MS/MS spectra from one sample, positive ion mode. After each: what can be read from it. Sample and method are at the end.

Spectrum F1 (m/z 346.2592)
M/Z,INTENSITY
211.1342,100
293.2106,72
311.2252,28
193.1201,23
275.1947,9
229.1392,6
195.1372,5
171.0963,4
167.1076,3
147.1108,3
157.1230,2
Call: Ion formula probably C18H36NO5+. This scan alone may not settle the call. Much of the strong signal is not assigned to this ion. RT 1047 s.

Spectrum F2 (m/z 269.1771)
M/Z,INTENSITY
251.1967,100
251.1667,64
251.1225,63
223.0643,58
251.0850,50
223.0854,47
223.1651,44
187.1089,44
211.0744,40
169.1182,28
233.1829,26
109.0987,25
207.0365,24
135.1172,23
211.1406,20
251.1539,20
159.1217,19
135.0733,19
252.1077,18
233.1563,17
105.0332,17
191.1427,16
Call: Neutral losses: H2O to 251.1667, 2 H2O to 233.1563. Small ions: 135.1172 C10H15+. No formula scored well. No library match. RT 1010 s.

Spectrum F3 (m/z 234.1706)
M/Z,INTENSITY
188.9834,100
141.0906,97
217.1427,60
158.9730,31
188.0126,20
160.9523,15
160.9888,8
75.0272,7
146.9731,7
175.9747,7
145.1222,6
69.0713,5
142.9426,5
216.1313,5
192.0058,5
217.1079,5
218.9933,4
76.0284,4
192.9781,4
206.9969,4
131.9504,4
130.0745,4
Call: Ion C11H24NO4+, likely [M+NH4]+ of C11H20O4; structure open. RT 980 s.

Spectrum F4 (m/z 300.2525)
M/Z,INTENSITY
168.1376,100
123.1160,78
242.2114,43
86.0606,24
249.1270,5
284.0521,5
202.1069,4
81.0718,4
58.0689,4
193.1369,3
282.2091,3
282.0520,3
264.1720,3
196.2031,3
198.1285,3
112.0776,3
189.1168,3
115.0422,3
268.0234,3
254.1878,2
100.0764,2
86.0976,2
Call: Ion C17H34NO3+, likely [M+H]+ of C17H33NO3; structure open. RT 994 s.
Fragment ions: 86.0606 = C4H8NO+; 123.1160 = C9H15+; 168.1376 = C10H18NO+; 242.2114 = C14H28NO2+ (C3H6O lost)

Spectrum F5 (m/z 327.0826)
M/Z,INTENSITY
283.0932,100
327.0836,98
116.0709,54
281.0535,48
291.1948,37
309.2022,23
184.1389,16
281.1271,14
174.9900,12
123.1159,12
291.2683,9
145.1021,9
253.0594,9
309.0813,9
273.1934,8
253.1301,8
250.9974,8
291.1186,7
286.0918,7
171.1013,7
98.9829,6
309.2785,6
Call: Ion formula probably C16H16NaO6+. This ion alone may not settle the call. RT 1005 s.

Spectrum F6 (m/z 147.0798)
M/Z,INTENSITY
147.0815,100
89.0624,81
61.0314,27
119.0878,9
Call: Ion formula probably C10H11O+. This ion alone may not settle the call. Much of the strong signal is not assigned to this ion. RT 989 s.

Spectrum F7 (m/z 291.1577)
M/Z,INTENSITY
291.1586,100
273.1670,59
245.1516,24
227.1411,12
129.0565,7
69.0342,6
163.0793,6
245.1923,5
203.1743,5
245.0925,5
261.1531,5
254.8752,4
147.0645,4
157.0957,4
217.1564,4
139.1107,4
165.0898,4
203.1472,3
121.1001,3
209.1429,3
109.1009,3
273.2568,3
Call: Ion formula probably C17H23O4+. RT 986 s.

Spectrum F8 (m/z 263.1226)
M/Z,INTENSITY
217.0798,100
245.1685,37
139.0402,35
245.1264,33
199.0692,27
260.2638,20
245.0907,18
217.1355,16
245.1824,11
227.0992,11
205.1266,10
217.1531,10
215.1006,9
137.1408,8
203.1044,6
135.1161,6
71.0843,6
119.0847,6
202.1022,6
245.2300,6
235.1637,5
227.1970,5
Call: Small ions: 71.0843 C5H11+. No formula scored well. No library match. RT 996 s.

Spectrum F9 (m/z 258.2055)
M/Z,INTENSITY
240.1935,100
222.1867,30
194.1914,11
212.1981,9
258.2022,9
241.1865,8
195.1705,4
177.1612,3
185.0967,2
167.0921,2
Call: Ion formula C14H28NO3+; adduct and structure open. This ion alone may not settle the call. RT 1028 s.

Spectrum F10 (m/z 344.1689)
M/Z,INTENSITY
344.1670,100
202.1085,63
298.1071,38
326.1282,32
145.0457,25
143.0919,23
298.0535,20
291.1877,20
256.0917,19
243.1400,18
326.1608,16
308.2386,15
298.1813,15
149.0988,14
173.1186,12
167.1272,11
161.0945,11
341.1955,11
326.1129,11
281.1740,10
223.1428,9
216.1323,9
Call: Neutral losses: H2O to 326.1608. Small ions: 143.0919 C5H11N4O+. No formula scored well. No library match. RT 968 s.

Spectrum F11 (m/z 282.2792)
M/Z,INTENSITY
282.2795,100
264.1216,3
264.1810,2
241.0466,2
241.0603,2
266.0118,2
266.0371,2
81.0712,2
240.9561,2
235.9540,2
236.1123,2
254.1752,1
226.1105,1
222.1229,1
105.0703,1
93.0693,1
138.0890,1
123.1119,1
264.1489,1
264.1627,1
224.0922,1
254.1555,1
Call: Small ions: 81.0712 C6H9+. No formula scored well. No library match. RT 955 s.

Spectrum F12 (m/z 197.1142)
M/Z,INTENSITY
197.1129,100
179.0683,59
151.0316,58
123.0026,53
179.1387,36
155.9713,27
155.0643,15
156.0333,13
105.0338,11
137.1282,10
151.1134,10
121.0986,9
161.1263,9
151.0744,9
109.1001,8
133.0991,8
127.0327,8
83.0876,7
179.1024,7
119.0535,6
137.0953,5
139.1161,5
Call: Neutral losses: CH2O2 + H2O to 133.0991. No formula scored well. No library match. RT 960 s.

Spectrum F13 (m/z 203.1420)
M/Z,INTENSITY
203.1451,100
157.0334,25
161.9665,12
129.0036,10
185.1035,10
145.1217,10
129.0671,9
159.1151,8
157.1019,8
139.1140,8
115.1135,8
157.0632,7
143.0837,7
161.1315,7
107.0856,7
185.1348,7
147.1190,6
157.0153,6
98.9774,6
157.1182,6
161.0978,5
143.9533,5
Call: Neutral losses: C2H2O to 161.1315. Small ions: 157.1019 C12H13+, 107.0856 C8H11+. No formula scored well. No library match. RT 1023 s.

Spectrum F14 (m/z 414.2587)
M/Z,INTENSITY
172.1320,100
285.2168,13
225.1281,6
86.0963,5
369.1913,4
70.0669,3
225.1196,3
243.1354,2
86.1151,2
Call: Neutral losses: C5H7NO3 to 285.2168. Formula candidates: C20H36N3O6+ (score 0.19, explains 88%). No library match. RT 988 s.

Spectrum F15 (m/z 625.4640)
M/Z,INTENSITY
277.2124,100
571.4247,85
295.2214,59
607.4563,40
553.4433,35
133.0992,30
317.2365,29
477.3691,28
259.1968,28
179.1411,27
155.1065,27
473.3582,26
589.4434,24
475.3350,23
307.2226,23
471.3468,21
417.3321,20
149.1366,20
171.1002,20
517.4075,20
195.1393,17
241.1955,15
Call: Neutral losses: H2O to 607.4563, 2 H2O to 589.4434. Formula candidates: C35H62N4NaO4+ (score 0.08, explains 91%). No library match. RT 990 s.

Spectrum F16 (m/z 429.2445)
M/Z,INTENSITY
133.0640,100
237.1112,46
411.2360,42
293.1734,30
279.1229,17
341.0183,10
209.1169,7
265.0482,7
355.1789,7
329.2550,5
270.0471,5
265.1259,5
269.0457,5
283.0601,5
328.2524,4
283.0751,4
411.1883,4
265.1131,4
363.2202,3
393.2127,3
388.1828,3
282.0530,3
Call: Neutral losses: H2O to 411.2360. No formula scored well. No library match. RT 1045 s.

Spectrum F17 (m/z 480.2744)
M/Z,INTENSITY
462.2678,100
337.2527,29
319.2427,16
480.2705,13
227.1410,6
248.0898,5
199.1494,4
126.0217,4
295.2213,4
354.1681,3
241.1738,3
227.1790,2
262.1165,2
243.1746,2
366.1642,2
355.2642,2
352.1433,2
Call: Ion formula probably C26H42NO5S+. Class: Steroids and steroid derivatives. RT 976 s.
Fragment ions: 199.1494 = C15H19+; 248.0898 = C13H14NO4+; 337.2527 = C24H33O+; 462.2678 = C26H40NO4S+ (H2O lost)

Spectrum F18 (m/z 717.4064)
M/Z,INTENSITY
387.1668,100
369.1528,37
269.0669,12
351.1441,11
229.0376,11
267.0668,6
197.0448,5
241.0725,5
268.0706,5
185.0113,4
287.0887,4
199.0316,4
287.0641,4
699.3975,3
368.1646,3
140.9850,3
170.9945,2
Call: Formula candidates: C35H62N2O11P+ (score 0.09, explains 97%). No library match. RT 990 s.

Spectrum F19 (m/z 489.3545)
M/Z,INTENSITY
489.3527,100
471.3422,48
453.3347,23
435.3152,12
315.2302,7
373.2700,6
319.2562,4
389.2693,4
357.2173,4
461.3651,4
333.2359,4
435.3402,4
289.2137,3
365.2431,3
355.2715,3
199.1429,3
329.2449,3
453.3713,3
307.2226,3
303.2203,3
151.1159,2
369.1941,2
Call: Neutral losses: H2O to 471.3422, 2 H2O to 453.3347. Formula candidates: C25H49N2O7+ (score 0.16, explains 74%). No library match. RT 989 s.

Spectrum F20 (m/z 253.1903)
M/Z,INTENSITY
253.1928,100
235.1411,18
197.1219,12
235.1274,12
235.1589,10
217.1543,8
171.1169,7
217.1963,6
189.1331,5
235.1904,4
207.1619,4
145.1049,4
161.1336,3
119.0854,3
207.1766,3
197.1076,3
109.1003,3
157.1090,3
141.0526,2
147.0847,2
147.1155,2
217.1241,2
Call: Small ions: 161.1336 C12H17+, 119.0854 C9H11+. No formula scored well. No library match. RT 1019 s.

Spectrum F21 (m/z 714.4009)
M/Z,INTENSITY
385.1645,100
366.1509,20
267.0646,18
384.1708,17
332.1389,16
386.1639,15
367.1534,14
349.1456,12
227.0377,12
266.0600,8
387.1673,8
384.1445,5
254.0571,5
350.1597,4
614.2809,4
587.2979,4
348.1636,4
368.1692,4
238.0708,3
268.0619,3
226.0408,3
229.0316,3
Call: Formula candidates: C36H60NO13+ (score 0.10, explains 100%); C43H56NO8+ (score 0.08, explains 97%). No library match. RT 1041 s.

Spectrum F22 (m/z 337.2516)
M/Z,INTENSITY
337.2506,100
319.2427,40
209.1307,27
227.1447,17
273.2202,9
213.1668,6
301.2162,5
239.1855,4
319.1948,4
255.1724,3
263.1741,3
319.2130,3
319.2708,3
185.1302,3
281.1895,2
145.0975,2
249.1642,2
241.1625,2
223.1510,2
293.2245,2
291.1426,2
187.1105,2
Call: Ion formula probably C24H33O+. RT 1061 s.
Fragment ions: 187.1105 = C13H15O+; 227.1447 = C16H19O+; 249.1642 = C19H21+ (C5H12O lost); 255.1724 = C18H23O+ (C6H10 lost); 273.2202 = C19H29O+ (C5H4 lost); 281.1895 = C20H25O+ (C4H8 lost); 293.2245 = C22H29+ (C2H4O lost); 319.2427 = C24H31+ (H2O lost); 337.2506 = C24H33O+ (precursor)

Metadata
Mass spectrometer: TripleTOF 5600
Run type: pooled QC
Method: TripleTOF 5600+ positive, Phenyl-Hexyl nanoLC
Title: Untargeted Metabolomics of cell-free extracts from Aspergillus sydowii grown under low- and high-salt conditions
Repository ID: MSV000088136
